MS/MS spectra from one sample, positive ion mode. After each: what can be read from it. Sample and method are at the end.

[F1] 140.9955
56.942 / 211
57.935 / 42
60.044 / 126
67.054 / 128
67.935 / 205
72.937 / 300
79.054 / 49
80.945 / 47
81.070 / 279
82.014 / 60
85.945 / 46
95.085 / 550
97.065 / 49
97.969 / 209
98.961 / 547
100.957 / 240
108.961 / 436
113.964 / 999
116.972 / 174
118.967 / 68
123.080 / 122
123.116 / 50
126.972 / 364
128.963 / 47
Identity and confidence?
Likely inorganic or metal-containing ion. Confidence 0.80. Retention time: 4.8 min.

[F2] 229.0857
56.965 / 92
69.033 / 31 "C4H5O+"
84.959 / 25
94.965 / 35
97.991 / 35
101.964 / 75
113.963 / 30
115.964 / 158
125.023 / 361 "C6H5O3+"
128.950 / 34
131.049 / 90 "C9H7O+ loss of C5H6O2"
145.929 / 87
145.955 / 35
150.879 / 20
163.940 / 80
169.064 / 26 "C12H9O+ loss of C2H4O2"
186.067 / 25
201.091 / 136 "C13H13O2+ loss of CO"
211.076 / 22
229.085 / 999 "C14H13O3+ precursor"
Identity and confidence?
Composition C14H13O3+; not identified further. A better scan would help confirm this. Confidence 0.98. Retention time: 4.8 min.
Possible structures for C14H12O3 [M+H]+ (probability): 42% Desmethoxyyangonin, COc1cc(C=Cc2ccccc2)oc(=O)c1; 58% something else

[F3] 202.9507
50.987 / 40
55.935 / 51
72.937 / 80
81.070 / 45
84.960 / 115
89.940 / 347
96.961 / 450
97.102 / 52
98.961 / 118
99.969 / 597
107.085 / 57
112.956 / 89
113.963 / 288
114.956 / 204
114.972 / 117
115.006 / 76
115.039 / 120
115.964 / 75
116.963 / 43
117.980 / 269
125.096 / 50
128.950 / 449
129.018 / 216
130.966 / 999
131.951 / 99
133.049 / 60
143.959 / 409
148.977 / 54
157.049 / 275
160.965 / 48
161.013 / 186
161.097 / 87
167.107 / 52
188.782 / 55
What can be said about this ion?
Likely inorganic or metal-containing ion. Confidence 0.80. Retention time: 4.8 min.

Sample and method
The study covers: Aspergillaceae sp., Meruliaceae sp.
MS platform: Q Exactive Plus
Extract: ethanol swab extract
Method: reverse phase LC-MS/MS, Q Exactive Plus
Material: surface swab of wetted wood coupon (microbial growth)
Study: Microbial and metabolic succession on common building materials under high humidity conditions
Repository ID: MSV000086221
